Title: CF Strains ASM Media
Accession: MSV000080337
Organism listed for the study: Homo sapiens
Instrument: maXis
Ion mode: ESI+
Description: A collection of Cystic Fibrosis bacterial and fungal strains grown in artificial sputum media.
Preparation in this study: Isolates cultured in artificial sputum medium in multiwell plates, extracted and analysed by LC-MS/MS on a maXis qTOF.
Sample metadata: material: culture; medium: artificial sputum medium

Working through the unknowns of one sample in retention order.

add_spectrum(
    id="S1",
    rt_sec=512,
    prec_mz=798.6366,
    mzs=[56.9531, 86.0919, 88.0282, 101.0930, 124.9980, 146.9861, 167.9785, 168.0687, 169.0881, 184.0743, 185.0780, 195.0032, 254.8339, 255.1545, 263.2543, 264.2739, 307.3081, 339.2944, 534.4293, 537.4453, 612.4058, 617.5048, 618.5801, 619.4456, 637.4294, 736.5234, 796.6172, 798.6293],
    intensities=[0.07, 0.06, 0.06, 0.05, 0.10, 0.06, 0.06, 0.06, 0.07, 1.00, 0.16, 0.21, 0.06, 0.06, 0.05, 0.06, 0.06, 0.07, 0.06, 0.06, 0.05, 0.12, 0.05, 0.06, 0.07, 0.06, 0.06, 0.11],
    ion=["", "", "", "", "", "", "", "", "", "", "", "", "", "", "", "", "", "", "C29H61NO5P+", "C33H62O3P+", "", "", "C40H76NO3+", "", "", "", "", "C46H89NO7P+ (precursor)"]
)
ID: C46H89NO7P+; most likely C46H88NO7P as [M+H]+. No structure assigned.

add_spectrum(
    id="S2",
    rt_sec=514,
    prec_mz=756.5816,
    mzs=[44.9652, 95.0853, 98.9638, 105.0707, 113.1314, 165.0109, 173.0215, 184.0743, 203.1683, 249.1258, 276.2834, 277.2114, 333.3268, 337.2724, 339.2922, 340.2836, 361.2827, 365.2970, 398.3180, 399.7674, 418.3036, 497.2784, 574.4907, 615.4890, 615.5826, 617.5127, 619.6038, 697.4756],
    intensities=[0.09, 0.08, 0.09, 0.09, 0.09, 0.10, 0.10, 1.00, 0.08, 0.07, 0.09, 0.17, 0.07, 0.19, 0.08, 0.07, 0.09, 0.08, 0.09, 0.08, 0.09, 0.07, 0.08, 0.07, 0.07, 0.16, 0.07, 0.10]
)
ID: Small ions: 113.1314 C8H17+, 105.0707 C8H9+, 95.0853 C7H11+. No confident formula. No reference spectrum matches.

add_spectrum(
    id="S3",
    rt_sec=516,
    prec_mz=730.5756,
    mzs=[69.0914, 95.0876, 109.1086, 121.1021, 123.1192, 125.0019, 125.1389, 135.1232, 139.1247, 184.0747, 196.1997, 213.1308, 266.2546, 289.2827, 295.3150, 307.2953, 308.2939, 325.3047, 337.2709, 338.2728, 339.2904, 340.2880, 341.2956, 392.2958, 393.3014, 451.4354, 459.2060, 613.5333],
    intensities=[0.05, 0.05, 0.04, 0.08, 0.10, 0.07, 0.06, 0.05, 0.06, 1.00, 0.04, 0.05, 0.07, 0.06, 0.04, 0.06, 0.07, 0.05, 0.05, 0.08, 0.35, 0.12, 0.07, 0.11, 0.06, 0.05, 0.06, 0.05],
    ion=["", "", "", "C9H13+", "", "", "", "", "", "", "", "", "", "", "", "", "C20H38NO+", "", "", "", "C21H39O3+", "", "", "", "C24H41O4+", "", "", "C37H74O4P+"]
)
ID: Tentative composition C41H81NO7P+.

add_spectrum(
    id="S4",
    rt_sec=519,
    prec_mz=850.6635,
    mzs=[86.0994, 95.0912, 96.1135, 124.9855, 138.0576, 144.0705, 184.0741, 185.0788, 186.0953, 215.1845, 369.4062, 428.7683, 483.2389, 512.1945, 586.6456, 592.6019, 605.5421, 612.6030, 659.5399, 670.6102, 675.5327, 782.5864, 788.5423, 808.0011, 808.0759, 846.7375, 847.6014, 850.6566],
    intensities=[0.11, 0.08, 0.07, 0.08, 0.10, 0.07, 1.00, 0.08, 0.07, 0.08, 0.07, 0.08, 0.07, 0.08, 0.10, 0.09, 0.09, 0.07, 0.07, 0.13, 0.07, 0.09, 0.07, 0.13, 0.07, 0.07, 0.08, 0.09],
    ion=["", "", "", "C3H2NaO4+", "", "", "", "", "", "", "C25H53O+", "", "", "", "", "C39H78NO2+", "", "", "", "", "", "", "", "", "", "", "", "C48H94NNaO7P+ (precursor)"]
)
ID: Tentative composition C48H94NNaO7P+. This ion alone may not settle the call.

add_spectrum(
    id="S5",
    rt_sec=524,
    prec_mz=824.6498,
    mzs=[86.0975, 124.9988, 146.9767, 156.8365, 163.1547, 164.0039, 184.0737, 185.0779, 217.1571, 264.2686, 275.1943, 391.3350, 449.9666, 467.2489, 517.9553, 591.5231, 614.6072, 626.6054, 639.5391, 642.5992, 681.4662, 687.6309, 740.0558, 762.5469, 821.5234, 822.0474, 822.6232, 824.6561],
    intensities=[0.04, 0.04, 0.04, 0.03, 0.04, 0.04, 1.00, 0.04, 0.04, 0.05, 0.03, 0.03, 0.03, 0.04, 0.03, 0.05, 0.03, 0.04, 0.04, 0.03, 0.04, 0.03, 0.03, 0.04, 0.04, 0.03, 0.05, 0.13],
    ion=["C5H12N+", "", "", "", "", "", "C5H15NO4P+", "", "", "C18H34N+", "", "", "", "", "", "", "", "", "", "", "", "", "", "", "", "", "", "C48H91NO7P+ (precursor)"]
)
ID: Probably PC O-40:4, C48H90NO7P, as [M+H]+.

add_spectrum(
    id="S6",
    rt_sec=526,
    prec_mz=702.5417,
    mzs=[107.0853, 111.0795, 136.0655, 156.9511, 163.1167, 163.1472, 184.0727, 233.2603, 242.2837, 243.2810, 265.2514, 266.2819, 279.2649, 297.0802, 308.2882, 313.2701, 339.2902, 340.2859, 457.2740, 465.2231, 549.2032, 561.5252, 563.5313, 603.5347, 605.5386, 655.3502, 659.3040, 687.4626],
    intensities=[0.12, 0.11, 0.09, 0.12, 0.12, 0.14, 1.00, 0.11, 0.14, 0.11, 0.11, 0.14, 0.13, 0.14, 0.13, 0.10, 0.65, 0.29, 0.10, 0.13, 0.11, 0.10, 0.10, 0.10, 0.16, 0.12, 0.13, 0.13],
    ion=["C8H11+", "C7H11O+", "", "", "", "C12H19+", "C5H15NO4P+", "", "C16H36N+", "", "C18H33O+", "", "", "", "", "", "C21H39O3+", "C20H38NO3+", "", "", "", "C37H69O3+", "", "C39H71O4+ (H6NO3P lost)", "", "", "", ""]
)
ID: Tentative composition C39H77NO7P+. Likely class: Glycerophospholipids.

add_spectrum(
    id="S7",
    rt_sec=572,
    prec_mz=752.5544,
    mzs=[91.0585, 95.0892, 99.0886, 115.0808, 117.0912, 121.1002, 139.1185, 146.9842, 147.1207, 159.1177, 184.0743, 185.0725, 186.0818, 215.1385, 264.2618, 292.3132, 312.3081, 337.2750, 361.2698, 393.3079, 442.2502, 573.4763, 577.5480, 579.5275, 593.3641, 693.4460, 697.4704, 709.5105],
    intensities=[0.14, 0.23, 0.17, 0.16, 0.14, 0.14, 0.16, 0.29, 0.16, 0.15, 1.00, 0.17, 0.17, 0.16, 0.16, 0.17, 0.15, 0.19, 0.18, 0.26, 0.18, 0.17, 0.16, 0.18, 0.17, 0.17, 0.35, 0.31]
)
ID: Small ions: 159.1177 C12H15+. No confident formula. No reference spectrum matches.

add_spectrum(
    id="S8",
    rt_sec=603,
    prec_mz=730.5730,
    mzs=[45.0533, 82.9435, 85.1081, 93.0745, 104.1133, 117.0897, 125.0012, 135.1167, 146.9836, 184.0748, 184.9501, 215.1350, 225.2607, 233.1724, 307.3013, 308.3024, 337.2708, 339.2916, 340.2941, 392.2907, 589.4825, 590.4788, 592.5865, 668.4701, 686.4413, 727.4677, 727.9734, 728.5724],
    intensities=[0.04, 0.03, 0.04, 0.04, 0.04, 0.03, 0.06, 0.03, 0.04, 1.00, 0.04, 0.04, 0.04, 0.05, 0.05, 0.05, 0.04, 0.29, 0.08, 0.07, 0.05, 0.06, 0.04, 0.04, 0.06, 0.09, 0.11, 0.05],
    ion=["", "", "", "", "", "", "C2H6O4P+", "", "", "", "", "", "", "", "C21H39O+", "", "", "", "", "C20H43NO4P+", "", "", "", "", "", "", "", ""]
)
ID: Tentative composition C41H81NO7P+.

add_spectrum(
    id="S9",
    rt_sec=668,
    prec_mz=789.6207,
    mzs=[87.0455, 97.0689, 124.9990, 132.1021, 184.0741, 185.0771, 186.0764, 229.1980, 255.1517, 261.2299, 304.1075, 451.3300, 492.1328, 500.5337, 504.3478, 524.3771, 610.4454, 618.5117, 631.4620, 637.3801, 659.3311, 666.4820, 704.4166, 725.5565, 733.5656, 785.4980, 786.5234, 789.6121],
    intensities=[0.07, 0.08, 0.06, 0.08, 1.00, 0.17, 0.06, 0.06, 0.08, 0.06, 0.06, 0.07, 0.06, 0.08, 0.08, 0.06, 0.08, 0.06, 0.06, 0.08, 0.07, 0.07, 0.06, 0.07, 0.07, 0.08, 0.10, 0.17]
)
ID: A weak lead: PC 36:1, C44H86NO8P, [M+H]+. The selected precursor is its M+1 isotope peak.
